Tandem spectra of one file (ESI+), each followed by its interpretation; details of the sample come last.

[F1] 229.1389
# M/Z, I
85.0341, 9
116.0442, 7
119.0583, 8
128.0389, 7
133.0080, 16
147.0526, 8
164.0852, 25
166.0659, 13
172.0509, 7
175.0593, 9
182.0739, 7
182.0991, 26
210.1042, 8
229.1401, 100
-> Formula: undetermined. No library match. It comes off at 0.7 min.

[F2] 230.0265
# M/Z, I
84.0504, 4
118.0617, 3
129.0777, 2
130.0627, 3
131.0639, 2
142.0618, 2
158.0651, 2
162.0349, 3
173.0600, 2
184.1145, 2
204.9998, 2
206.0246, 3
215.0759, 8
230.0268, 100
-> Formula: undetermined. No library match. It comes off at 0.7 min.

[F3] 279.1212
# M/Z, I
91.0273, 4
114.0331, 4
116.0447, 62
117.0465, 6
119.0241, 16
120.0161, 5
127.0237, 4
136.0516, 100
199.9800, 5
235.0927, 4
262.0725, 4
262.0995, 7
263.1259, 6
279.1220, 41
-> Formula: undetermined. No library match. It comes off at 0.7 min.

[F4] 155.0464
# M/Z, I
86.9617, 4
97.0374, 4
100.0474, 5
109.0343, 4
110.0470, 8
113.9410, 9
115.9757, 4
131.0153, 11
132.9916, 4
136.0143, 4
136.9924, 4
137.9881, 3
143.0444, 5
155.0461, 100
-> Formula: undetermined. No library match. It comes off at 0.8 min.

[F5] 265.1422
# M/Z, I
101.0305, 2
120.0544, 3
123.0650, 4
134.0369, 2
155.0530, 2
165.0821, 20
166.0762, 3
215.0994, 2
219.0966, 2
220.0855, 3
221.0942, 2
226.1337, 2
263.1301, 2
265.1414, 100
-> Formula: undetermined. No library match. It comes off at 0.8 min.

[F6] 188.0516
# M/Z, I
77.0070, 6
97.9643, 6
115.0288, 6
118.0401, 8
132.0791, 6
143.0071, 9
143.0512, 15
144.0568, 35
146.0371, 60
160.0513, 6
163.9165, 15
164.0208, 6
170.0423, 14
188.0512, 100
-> Reads as calcium adduct ion (CaC10H12O+). A better scan would help confirm this. It comes off at 0.9 min.

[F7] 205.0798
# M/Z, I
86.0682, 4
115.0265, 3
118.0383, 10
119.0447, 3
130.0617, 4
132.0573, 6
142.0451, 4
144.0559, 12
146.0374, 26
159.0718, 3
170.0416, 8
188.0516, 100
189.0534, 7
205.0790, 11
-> Losses from the precursor: NH3 to 188.0516. Ranked ion formulas (unconfirmed): C8H11F2N2O2+ (score 0.23, explains 30%). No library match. It comes off at 0.9 min.

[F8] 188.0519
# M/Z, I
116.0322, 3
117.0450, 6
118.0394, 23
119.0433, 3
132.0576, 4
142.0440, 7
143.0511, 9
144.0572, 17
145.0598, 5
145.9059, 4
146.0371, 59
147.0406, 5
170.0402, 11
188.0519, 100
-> Reads as calcium adduct ion (CaC10H12O+). A better scan would help confirm this. It comes off at 0.9 min.

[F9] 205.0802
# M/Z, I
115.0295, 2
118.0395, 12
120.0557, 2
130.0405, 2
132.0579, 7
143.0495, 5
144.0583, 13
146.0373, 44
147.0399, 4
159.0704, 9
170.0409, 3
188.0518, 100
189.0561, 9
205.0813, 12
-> Losses from the precursor: NH3 to 188.0518. Formula: undetermined. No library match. It comes off at 0.9 min.

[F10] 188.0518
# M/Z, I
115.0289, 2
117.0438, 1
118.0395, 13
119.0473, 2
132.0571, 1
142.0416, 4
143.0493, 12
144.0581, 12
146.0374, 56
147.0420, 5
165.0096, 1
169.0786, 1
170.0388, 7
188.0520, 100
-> Reads as calcium adduct ion (CaC10H12O+). A better scan would help confirm this. It comes off at 0.9 min.

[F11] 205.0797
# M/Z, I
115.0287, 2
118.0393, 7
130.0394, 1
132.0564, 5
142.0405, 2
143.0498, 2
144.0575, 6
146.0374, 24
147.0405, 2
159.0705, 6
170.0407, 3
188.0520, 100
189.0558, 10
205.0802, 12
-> Losses from the precursor: NH3 to 188.0520. Ranked ion formulas (unconfirmed): C11H13N2S+ (score 0.45, explains 30%). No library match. It comes off at 0.9 min.

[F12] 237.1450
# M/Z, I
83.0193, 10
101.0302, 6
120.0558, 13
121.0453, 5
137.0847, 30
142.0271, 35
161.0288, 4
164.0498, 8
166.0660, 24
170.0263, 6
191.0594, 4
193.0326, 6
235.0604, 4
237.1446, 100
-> Formula: undetermined. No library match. It comes off at 1.0 min.

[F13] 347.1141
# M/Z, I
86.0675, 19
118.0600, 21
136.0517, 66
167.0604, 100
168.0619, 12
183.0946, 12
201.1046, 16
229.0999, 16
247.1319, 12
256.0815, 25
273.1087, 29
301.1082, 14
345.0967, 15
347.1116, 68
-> Losses from the precursor: CH2O2 to 301.1082. Formula: undetermined. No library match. It comes off at 1.0 min.

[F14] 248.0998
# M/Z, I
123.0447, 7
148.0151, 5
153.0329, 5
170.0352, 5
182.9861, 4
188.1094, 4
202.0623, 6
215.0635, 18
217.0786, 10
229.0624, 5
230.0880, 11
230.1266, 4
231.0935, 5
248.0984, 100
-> Losses from the precursor: H2O to 230.0880. Low-mass fragments fit 123.0447 C7H7O2+. Formula: undetermined. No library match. It comes off at 1.0 min.

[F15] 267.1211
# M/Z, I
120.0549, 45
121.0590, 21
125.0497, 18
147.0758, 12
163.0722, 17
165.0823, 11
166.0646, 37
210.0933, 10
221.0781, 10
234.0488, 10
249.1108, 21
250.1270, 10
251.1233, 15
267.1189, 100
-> Losses from the precursor: C2H6O to 221.0781. Low-mass fragments fit 147.0758 C5H11N2O3+, 120.0549 C6H6N3+. Formula: undetermined. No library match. It comes off at 1.0 min.

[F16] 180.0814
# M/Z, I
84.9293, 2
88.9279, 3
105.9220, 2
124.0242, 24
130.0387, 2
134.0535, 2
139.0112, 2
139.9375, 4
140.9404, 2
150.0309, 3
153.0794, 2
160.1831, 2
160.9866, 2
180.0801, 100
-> Ion formula probably C13H10N+. This ion alone may not settle the call. It comes off at 1.1 min.

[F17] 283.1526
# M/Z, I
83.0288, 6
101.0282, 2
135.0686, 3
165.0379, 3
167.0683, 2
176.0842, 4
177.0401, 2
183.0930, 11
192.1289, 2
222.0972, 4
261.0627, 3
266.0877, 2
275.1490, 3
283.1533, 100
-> Formula: undetermined. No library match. It comes off at 1.1 min.

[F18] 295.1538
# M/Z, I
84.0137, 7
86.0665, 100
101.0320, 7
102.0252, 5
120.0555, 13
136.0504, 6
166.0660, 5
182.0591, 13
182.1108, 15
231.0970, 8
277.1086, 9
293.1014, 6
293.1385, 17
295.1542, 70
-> Low-mass fragments fit 120.0555 C6H6N3+. Formula: undetermined. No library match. It comes off at 1.2 min.

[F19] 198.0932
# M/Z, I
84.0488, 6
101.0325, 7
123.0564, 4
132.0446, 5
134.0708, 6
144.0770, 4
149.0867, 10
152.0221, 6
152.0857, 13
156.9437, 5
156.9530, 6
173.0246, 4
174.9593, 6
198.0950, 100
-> Losses from the precursor: CH2O2 to 152.0857. Formula: undetermined. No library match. It comes off at 1.2 min.

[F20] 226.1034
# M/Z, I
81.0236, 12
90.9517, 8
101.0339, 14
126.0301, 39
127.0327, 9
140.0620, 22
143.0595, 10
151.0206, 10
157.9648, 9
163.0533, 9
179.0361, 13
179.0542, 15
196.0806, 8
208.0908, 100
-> Losses from the precursor: H2O to 208.0908. Formula: undetermined. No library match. It comes off at 1.2 min.

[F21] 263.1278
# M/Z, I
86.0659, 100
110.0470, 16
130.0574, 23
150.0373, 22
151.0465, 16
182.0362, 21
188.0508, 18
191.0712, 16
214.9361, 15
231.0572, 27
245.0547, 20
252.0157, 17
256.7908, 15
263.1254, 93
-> Formula: undetermined. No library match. It comes off at 1.4 min.

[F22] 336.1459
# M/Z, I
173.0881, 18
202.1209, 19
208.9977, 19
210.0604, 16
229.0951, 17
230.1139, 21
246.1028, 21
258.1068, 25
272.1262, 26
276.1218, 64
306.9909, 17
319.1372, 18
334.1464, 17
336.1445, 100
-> Ion formula probably C17H22NO6+. A better scan would help confirm this. It comes off at 1.4 min.

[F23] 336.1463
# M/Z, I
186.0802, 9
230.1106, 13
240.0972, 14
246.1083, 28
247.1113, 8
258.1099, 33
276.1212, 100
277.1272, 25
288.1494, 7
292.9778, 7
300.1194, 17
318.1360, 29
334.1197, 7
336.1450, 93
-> Ion formula probably C17H22NO6+. A better scan would help confirm this. It comes off at 1.4 min.

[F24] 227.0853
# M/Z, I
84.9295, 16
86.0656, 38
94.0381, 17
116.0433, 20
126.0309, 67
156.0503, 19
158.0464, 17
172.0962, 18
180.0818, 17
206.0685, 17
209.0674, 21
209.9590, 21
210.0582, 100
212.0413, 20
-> Losses from the precursor: NH3 to 210.0582, C2H8NO4P to 86.0656. Formula: undetermined. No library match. It comes off at 1.4 min.

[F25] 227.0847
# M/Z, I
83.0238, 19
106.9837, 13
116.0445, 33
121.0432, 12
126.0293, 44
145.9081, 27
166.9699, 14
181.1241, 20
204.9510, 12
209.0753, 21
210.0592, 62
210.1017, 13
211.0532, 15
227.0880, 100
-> Low-mass fragments fit 83.0238 C3H3N2O+. Formula: undetermined. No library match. It comes off at 1.4 min.

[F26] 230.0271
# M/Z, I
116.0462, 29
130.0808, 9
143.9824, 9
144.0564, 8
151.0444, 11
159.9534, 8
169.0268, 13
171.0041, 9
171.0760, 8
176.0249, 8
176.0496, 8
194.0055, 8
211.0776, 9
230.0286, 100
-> Losses from the precursor: 2 H2O to 194.0055. Formula: undetermined. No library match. It comes off at 1.5 min.

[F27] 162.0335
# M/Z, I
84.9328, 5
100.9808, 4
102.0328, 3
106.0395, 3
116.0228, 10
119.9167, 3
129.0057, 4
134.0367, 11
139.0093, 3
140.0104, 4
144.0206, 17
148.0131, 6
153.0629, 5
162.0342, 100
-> Losses from the precursor: CO to 134.0367. Formula: undetermined. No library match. It comes off at 1.5 min.

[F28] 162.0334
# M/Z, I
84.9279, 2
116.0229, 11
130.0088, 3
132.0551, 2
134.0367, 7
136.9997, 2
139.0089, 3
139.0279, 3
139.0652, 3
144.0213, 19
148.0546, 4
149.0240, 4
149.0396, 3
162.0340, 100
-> Losses from the precursor: H2O to 144.0213, CO to 134.0367. Formula: undetermined. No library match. It comes off at 1.5 min.

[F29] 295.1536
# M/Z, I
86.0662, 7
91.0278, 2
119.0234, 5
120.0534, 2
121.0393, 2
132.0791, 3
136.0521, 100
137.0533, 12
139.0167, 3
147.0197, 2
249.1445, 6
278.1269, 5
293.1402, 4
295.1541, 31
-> Formula: undetermined. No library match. It comes off at 1.6 min.

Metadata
Organism or sample type: Homo sapiens
Acquired on: maXis
Study design: Evaluation of a fecal sampling kit by LC-MS, comparing swab storage solutions of 95% versus 100% ethanol. Kit components (swabs, solutions) and solvents were run as blanks alongside human fecal swab samples.
Material: feces on swab
Treatment: storage in 95% ethanol
Title: 20200205 FecalKit LCMS Evaluation
